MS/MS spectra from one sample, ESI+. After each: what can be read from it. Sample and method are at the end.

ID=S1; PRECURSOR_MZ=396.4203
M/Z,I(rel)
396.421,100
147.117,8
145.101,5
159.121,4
Best ion formula, uncertain: C26H54NO+. This scan alone may not settle the call. RT 664 s.

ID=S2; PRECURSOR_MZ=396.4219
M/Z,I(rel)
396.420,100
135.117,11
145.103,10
Best ion formula, uncertain: C26H54NO+. This scan alone may not settle the call. RT 666 s.
Peak assignments: 396.420 C26H54NO+ (precursor); 135.117 C10H15+

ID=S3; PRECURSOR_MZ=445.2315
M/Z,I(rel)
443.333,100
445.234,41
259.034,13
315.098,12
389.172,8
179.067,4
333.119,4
Best ion formula, uncertain: C20H39NaO7P+. Much of the strong signal is not assigned to this ion. RT 667 s.

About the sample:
Sample origin: Homo sapiens
MS platform: maXis
Preparation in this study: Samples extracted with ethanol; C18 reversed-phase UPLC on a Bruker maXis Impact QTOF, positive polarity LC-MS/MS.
Method: C18 RP-UPLC maXis Impact positive mode
Material: feces
Clinical group: healthy late preterm infant
